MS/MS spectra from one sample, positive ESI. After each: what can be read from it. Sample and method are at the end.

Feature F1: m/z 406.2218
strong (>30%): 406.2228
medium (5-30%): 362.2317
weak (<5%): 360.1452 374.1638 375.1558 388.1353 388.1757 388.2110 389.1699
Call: Ion formula probably C22H32NO6+. Elutes at 225 s.
Assigned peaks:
  406.2228 precursor
  388.2110 C22H30NO5+ loss of H2O
  362.2317 C21H32NO4+ loss of CO2

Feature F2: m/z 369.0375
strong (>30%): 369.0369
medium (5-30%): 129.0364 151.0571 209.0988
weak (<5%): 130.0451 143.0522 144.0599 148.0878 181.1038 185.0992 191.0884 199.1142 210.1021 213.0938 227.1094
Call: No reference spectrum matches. Tentative formulas, best first: C16H18O4PS2+ 0.37. Elutes at 228 s.

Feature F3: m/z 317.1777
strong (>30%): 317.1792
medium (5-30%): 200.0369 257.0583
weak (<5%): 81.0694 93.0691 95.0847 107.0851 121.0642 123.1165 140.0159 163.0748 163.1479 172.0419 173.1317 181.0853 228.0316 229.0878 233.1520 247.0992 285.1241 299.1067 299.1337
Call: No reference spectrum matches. No confident formula. Fragments with one fitting formula: 173.1317 C13H17+, 123.1165 C9H15+, 107.0851 C8H11+, 95.0847 C7H11+, 93.0691 C7H9+, 81.0694 C6H9+. Elutes at 228 s.

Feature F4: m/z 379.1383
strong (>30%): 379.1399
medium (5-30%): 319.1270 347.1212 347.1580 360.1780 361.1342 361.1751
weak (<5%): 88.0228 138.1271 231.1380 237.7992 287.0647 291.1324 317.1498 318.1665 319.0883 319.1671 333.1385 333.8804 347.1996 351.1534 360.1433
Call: Ion formula probably C19H23O8+. A better scan would help confirm this. Elutes at 234 s.

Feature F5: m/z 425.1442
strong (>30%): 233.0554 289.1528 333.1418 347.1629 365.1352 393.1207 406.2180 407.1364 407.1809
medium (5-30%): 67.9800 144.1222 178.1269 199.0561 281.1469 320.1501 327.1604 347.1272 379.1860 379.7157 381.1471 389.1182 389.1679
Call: Ion formula probably C20H25O10+. The call may need more than this one scan. Elutes at 237 s.

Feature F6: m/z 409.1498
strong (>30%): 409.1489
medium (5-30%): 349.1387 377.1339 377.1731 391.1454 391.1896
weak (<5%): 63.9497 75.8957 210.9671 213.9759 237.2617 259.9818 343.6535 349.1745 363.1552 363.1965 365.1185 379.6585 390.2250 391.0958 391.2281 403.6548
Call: Ion formula probably C20H25O9+. A better scan would help confirm this. Elutes at 237 s.

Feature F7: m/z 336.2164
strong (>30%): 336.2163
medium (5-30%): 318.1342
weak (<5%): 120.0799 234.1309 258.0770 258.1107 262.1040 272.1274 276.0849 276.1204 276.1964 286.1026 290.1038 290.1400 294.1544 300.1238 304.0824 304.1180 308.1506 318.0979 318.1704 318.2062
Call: Likely calcium adduct ion: CaC13H34N3O4+. Elutes at 239 s.

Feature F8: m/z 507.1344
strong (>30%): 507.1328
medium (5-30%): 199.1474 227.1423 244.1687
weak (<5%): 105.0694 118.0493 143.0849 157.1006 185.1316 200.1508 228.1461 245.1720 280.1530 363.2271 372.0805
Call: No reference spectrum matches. No confident formula. Fragments with one fitting formula: 157.1006 C12H13+, 143.0849 C11H11+, 118.0493 C4H8NO3+. Elutes at 241 s.

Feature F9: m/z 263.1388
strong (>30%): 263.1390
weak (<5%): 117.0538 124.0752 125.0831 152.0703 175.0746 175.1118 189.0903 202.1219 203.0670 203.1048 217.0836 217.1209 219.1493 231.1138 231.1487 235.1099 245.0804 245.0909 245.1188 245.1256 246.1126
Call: Ion formula probably C14H19N2O3+. This ion alone may not settle the call. Elutes at 244 s.

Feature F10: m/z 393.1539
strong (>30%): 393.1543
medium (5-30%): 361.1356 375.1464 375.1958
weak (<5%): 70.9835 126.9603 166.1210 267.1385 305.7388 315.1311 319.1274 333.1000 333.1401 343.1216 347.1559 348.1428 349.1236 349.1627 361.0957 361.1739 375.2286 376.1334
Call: Ion formula C20H25O8+; adduct and structure open. A better scan would help confirm this. Elutes at 247 s.

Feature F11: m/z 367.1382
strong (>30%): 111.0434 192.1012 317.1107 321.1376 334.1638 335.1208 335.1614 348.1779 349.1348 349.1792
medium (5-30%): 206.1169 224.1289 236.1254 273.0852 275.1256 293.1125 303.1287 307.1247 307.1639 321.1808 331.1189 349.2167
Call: Ion formula C18H23O8+; adduct and structure open. A better scan would help confirm this. Elutes at 248 s.

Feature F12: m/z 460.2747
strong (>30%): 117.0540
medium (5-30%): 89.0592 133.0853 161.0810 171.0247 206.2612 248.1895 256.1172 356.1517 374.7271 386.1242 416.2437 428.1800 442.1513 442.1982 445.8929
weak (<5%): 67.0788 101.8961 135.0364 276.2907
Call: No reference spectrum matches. No confident formula. Fragments with one fitting formula: 161.0810 C8H9N4+, 133.0853 C6H13O3+, 117.0540 C5H9O3+, 89.0592 C4H9O2+. Elutes at 248 s.

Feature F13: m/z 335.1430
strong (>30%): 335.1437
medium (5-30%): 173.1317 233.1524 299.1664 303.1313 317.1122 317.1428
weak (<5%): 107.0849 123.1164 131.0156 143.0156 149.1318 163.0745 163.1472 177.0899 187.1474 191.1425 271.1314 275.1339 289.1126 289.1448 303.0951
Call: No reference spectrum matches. No confident formula. Fragments with one fitting formula: 173.1317 C13H17+, 163.1472 C12H19+, 149.1318 C11H17+, 123.1164 C9H15+, 107.0849 C8H11+. Elutes at 253 s.

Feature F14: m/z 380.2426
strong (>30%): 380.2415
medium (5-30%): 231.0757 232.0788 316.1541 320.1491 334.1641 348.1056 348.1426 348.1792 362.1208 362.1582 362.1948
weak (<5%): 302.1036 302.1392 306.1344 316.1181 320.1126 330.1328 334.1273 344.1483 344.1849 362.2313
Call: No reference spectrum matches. No confident formula. Precursor loses H2O to 362.2313. Elutes at 253 s.

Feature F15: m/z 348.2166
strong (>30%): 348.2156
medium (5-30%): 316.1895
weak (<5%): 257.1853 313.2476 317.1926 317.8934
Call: Ion C20H30NO4+, likely [M+H]+ of C20H29NO4; structure open. Elutes at 254 s.

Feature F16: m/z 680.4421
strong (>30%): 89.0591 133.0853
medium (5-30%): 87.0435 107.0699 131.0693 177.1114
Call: Ion C30H66NO15+, likely [M+NH4]+ of C30H62O15; structure open. Class: Organooxygen compounds. Elutes at 258 s.
Assigned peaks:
  177.1114 C8H17O4+
  133.0853 C6H13O3+
  131.0693 C6H11O3+
  107.0699 C4H11O3+
  89.0591 C4H9O2+
  87.0435 C4H7O2+
Structure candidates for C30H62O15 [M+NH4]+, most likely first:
  CCOCCOCCOCCOCCOCCOCCOCCOCCOCCOCCOCCOCCOCCOCCO 0.43
  OCCOCCOCCOCCOCCOCCOCCCCOCCOCCOCCOCCOCCOCCOCCO 0.17
  not listed 0.40

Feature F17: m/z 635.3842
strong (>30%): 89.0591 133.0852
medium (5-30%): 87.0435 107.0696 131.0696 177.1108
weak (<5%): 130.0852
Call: Likely HO-PEG14-OH, OCCOCCOCCOCCOCCOCCOCCOCCOCCOCCOCCOCCOCCOCCO (C28H58O15, [M+H]+). Class: Organooxygen compounds. Elutes at 258 s.
Assigned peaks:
  177.1108 C8H17O4+ (piece *CCOCCOCCOCCO)
  133.0852 C6H13O3+ (piece *CCOCCOCCO)
  131.0696 C6H11O3+
  107.0696 C4H11O3+ (piece *OCCOCCO)
  89.0591 C4H9O2+ (piece *CCOCCO)
  87.0435 C4H7O2+
Structure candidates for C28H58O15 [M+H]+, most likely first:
  HO-PEG14-OH, OCCOCCOCCOCCOCCOCCOCCOCCOCCOCCOCCOCCOCCOCCO 0.70
  not listed 0.30

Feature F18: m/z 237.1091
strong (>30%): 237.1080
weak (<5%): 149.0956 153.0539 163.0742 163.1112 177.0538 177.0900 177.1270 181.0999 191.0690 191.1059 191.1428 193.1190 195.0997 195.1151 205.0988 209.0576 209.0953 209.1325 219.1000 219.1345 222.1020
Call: Ion formula probably C11H18NaO4+. Elutes at 261 s.

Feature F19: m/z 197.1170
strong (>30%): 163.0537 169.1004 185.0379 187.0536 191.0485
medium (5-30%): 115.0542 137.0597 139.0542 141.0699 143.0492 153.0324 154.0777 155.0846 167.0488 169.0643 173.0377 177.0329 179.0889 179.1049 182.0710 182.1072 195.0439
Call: Ion formula C11H17O3+; adduct and structure open. A better scan would help confirm this. Elutes at 261 s.

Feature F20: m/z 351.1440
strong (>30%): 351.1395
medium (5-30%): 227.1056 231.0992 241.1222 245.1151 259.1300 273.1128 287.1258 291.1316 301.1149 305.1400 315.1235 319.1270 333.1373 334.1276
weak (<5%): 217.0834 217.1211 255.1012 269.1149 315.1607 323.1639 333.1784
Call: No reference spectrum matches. No confident formula. Precursor loses CH2O2 + H2O to 287.1258. Elutes at 262 s.

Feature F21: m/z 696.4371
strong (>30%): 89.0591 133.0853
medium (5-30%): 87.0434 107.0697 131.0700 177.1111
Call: Likely HO-PEG15-OH, OCCOCCOCCOCCOCCOCCOCCOCCOCCOCCOCCOCCOCCOCCOCCO (C30H62O16, [M+NH4]+). Class: Organooxygen compounds. Elutes at 265 s.
Assigned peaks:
  177.1111 C8H17O4+ (piece *CCOCCOCCOCCO)
  133.0853 C6H13O3+ (piece *CCOCCOCCO)
  131.0700 C6H11O3+
  107.0697 C4H11O3+ (piece *OCCOCCO)
  89.0591 C4H9O2+ (piece *CCOCCO)
  87.0434 C4H7O2+
Structure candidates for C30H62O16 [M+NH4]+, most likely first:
  HO-PEG15-OH, OCCOCCOCCOCCOCCOCCOCCOCCOCCOCCOCCOCCOCCOCCOCCO 0.89
  not listed 0.11

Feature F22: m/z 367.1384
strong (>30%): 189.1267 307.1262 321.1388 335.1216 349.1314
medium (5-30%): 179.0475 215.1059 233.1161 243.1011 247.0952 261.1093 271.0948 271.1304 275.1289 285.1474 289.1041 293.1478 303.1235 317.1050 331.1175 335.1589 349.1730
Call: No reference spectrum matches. No confident formula. Elutes at 268 s.

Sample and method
Source given for the study: environmental samples
MS platform: LTQ Orbitrap Elite
Run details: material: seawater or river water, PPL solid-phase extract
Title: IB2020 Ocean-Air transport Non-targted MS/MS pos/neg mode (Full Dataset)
